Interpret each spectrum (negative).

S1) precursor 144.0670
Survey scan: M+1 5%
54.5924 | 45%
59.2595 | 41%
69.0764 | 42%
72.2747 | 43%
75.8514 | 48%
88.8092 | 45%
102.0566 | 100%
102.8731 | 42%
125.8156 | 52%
Likely formula C6H11NO3 ([M-H]-, ion C6H10NO3-). Some main peaks are unassigned, so the spectrum may be mixed. RT = 1405 s Collision energy 37.

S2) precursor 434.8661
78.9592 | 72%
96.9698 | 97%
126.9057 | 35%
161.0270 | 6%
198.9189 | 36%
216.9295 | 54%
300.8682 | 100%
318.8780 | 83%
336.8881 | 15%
Reads as inorganic or metal-containing ion. RT = 1406 s Collision energy 37.

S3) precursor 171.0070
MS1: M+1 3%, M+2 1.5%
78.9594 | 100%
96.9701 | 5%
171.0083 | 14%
[M-H]- of C3H9O6P; best candidate, uncertain: Glycerol 3-phosphate, O=P(O)(O)OCC(O)CO. RT = 1407 s Collision energy 37.
Assigned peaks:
m/z 78.9594 O3P- (loss of C3H8O3)
m/z 96.9701 H2O4P- (loss of C3H6O2)
m/z 171.0083 C3H8O6P- precursor
Candidates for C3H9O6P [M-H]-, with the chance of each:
Glycerol 3-phosphate, O=P(O)(O)OCC(O)CO: 53%
Glycerol 2-phosphate, O=P(O)(O)OC(CO)CO: 23%
other: 24%

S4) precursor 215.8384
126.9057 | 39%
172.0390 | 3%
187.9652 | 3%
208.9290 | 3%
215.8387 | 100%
Reads as inorganic or metal-containing ion. RT = 1408 s Collision energy 37.

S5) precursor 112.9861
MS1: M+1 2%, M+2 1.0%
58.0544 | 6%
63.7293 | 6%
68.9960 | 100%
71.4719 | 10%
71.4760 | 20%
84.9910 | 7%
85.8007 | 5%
Likely formula C2HF3O2 ([M-H]-, ion C2F3O2-). Likely class: Carboxylic acids and derivatives. RT = 1409 s Collision energy 37.
Assigned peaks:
m/z 68.9960 CF3- (loss of CO2)
m/z 84.9910 CF3O- (loss of CO)
Candidates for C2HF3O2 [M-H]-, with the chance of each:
Trifluoroacetic acid, O=C(O)C(F)(F)F: 48%
2,2-difluoro-2-hydroxyacetyl fluoride, O=C(F)C(O)(F)F: 14%
fluoro 2,2-difluoroacetate, O=C(OF)C(F)F: 3%
other: 35%

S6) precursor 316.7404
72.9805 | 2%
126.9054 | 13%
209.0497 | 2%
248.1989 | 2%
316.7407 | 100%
Reads as inorganic or metal-containing ion. RT = 1410 s Collision energy 37.

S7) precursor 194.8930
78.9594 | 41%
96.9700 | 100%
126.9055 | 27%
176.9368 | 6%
Reads as inorganic or metal-containing ion. The spectrum may be mixed. RT = 1410 s Collision energy 37.

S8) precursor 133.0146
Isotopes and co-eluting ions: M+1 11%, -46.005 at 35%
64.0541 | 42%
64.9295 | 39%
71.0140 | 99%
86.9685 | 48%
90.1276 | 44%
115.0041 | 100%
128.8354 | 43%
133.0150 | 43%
The ion is C4H5O5-. RT = 1410 s Collision energy 37.

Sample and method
Organism or sample type: Mus musculus
Mass spectrometer: Thermo Q Exactive Plus Orbitrap
Run details: material: primary hepatocytes; treatment: 5 mM glutamine resupply after glutamine-free medium; genotype: wild type; time: 60 min after glutamine; chromatography: Other; HILICpak VT50 2D column (150 mm x 2.0 mm, 5 µm particle size, Shodex, Japan)
Project: GLS2KO vs WT mouse hepatocytes
